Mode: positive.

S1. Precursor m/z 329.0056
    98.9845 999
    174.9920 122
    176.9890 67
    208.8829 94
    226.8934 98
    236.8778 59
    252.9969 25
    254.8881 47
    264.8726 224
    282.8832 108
Likely inorganic or metal-containing ion. It comes off at 8 s.

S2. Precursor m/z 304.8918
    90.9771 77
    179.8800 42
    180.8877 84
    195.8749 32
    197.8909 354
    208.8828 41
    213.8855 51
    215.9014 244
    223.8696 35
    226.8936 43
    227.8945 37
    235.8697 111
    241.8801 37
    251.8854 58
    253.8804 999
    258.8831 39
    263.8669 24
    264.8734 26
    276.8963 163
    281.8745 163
Likely inorganic or metal-containing ion. It comes off at 11 s.

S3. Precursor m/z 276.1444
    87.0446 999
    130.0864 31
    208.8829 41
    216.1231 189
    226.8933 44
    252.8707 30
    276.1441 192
Likely 2-[bis(2-acetyloxyethyl)amino]ethyl acetate, CC(=O)OCCN(CCOC(C)=O)CCOC(C)=O (C12H21NO6, [M+H]+). Likely class: Carboxylic acids and derivatives. It comes off at 31 s.
Candidates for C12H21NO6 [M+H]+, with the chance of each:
2-[bis(2-acetyloxyethyl)amino]ethyl acetate, CC(=O)OCCN(CCOC(C)=O)CCOC(C)=O, p=0.75
something else, p=0.25
Fragment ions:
276.1441 = C12H22NO6+ (precursor)
216.1231 = C10H18NO4+ from *CCN(CCOC(C)=O)CCOC(C)=O
87.0446 = C4H7O2+ from *CCOC(C)=O

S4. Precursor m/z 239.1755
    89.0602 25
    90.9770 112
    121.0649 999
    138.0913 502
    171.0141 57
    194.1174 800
Likely formula C13H19NO2 ([M+NH4]+, ion C13H23N2O2+). Likely class: Phenols. It comes off at 36 s.
Candidates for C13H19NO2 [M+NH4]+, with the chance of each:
CCC(C)C(=O)NCCc1ccc(O)cc1, p=0.13
C5:0 Tyramine, CCCCC(=O)NCCc1ccc(O)cc1, p=0.08
N-[2-(4-hydroxyphenyl)ethyl]-3-methylbutanamide, CC(C)CC(=O)NCCc1ccc(O)cc1, p=0.06
something else, p=0.73
Fragment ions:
194.1174 = C11H16NO2+ (C2H7N lost)
138.0913 = C8H12NO+
121.0649 = C8H9O+

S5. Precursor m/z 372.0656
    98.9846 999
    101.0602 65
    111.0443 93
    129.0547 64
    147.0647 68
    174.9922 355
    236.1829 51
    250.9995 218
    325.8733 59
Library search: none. Formula: undetermined. Fragments with one fitting formula: 129.0547 C6H9O3+, 111.0443 C6H7O2+, 101.0602 C5H9O2+. It comes off at 37 s.

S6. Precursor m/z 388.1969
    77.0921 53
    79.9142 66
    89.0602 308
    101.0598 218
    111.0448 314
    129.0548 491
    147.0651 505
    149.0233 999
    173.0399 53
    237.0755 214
Likely formula C18H26O8 ([M+NH4]+, ion C18H30NO8+). This scan alone may not settle the call. It comes off at 38 s.
Fragment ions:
149.0233 = C8H5O3+
147.0651 = C6H11O4+
129.0548 = C6H9O3+
111.0448 = C6H7O2+
101.0598 = C5H9O2+
89.0602 = C4H9O2+

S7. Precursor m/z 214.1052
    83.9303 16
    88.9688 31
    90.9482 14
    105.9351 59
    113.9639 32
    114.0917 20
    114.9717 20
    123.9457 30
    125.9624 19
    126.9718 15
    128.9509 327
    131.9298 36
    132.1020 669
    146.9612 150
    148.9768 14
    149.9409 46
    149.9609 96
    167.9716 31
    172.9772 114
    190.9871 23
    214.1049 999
Ion formula probably C8H17NNaO4+. It comes off at 41 s.

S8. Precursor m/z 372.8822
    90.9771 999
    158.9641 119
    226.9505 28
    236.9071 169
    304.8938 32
Likely inorganic or metal-containing ion. It comes off at 43 s.

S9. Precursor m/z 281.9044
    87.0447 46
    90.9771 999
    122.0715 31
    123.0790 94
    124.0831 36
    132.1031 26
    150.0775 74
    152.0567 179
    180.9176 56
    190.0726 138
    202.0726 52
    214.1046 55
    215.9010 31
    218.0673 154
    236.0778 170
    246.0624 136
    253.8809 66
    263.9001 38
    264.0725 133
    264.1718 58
Likely inorganic or metal-containing ion. This scan alone may not settle the call. It comes off at 44 s.

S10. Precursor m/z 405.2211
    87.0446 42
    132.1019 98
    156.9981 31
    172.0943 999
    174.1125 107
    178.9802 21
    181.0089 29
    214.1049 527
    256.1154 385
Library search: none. Formula: undetermined. Fragments with one fitting formula: 174.1125 C8H16NO3+, 132.1019 C6H14NO2+. It comes off at 46 s.

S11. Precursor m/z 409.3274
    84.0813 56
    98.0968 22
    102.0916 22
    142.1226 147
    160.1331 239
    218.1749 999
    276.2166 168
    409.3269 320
Likely formula C20H44N2O6 ([M+H]+, ion C20H45N2O6+). It comes off at 46 s.
Candidates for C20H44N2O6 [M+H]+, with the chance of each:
CC(O)COC(C)CN(CCN(CC(C)O)CC(C)OCC(C)O)CC(C)O (in silico), p=0.10
something else, p=0.90
Fragment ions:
409.3269 = C20H45N2O6+ (precursor)
276.2166 = C14H30NO4+
218.1749 = C11H24NO3+
160.1331 = C8H18NO2+
142.1226 = C8H16NO+
84.0813 = C5H10N+

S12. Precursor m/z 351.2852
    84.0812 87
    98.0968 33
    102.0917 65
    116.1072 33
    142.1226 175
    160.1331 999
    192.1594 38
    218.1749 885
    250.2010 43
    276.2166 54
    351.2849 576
Tentatively CC(O)COC(C)CN(CCN(CC(C)O)CC(C)O)CC(C)O (C17H38N2O5, [M+H]+). It comes off at 47 s.
Candidates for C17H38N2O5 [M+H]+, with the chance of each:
CC(O)COC(C)CN(CCN(CC(C)O)CC(C)O)CC(C)O, p=0.62
something else, p=0.38
Fragment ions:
351.2849 = C17H39N2O5+ (precursor)
276.2166 = C14H30NO4+ (C3H9NO lost)
250.2010 = C12H28NO4+
218.1749 = C11H24NO3+
160.1331 = C8H18NO2+
142.1226 = C8H16NO+
102.0917 = C5H12NO+
84.0812 = C5H10N+

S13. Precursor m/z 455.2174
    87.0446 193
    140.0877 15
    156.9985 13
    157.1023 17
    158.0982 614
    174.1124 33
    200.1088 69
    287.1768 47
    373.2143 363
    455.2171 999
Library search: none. Formula: undetermined. Fragments with one fitting formula: 174.1124 C8H16NO3+, 87.0446 C4H7O2+. It comes off at 47 s.

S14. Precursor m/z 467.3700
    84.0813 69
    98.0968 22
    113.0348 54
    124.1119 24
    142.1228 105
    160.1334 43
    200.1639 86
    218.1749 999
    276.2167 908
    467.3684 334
Ion formula probably C23H51N2O7+. It comes off at 48 s.
Fragment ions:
467.3684 = C23H51N2O7+ (precursor)
276.2167 = C14H30NO4+
218.1749 = C11H24NO3+
200.1639 = C11H22NO2+
160.1334 = C8H18NO2+
142.1228 = C8H16NO+
113.0348 = C4H5N2O2+
84.0813 = C5H10N+

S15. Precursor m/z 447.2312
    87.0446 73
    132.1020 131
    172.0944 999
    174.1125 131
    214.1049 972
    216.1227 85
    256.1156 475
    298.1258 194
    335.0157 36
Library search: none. Tentative formulas, best first: C18H36N2NaO9+ (score 0.14, explains 82%). Fragments with one fitting formula: 174.1125 C8H16NO3+, 132.1020 C6H14NO2+, 87.0446 C4H7O2+. It comes off at 48 s.

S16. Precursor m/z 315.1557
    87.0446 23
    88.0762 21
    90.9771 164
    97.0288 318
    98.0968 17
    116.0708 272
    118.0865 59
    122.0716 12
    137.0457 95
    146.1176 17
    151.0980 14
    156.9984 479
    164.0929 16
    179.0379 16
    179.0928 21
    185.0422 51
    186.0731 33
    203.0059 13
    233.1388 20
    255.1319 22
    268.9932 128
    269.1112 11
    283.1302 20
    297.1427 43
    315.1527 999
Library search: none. Formula: undetermined. Fragments with one fitting formula: 137.0457 C5H5N4O+, 118.0865 C5H12NO2+, 116.0708 C5H10NO2+, 97.0288 C5H5O2+. It comes off at 49 s.

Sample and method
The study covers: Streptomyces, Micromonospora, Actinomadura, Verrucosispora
MS platform: Q Exactive
Extract: ethyl acetate
Material: bacterial culture crude extract
Time: 7 days
Strain: PTE-005
Method: Q Exactive, C18, positive mode
Medium: medium A1
Study: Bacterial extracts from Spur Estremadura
